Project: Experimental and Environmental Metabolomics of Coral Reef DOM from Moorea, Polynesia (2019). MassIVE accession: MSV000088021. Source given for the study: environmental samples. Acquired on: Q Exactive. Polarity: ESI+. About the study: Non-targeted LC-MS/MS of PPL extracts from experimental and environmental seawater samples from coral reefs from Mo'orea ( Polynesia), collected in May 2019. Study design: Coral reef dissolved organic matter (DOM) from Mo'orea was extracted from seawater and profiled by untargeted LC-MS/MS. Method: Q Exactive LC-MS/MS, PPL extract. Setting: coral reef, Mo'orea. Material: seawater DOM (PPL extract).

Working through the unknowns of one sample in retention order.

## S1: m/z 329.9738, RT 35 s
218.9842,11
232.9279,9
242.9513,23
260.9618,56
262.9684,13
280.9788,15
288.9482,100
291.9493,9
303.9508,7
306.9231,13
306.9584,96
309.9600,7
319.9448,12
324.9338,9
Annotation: Ion formula probably C14H4ClF2NNaO3+. Estimated probability 0.69.

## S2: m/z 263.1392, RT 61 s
85.0286,6 (C4H5O2+)
95.0492,2 (C6H7O+)
97.0287,3 (C5H5O2+)
111.0441,3 (C6H7O2+)
127.0391,2 (C6H7O3+)
139.0389,3 (C7H7O3+)
161.0711,2 (C9H9N2O+)
218.1187,4 (C13H16NO2+ (CH3NO lost))
219.1132,2 (C12H15N2O2+ (C2H4O lost))
219.1486,3 (C13H19N2O+ (CO2 lost))
245.0934,7
245.1286,7 (C14H17N2O2+ (H2O lost))
246.1136,7 (C14H16NO3+ (NH3 lost))
263.1404,100 (precursor)
Annotation: Likely formula C14H18N2O3 ([M+H]+, ion C14H19N2O3+). Estimated probability 0.71.

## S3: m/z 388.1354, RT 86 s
84.0446,69 (C4H6NO+)
102.0550,42 (C4H8NO2+)
130.0500,100 (C5H8NO3+)
168.0657,38 (C8H10NO3+)
195.0770,19 (C9H11N2O3+)
196.0605,17 (C9H10NO4+)
213.0872,25 (C9H13N2O4+)
241.0822,38 (C10H13N2O5+)
259.0929,59 (C10H15N2O6+)
307.0828,15
335.0774,18
335.1142,16
353.0885,23
353.1252,17
Annotation: Likely formula C15H21N3O9 ([M+H]+, ion C15H22N3O9+). Class: Carboxylic acids and derivatives. Estimated probability 0.77.
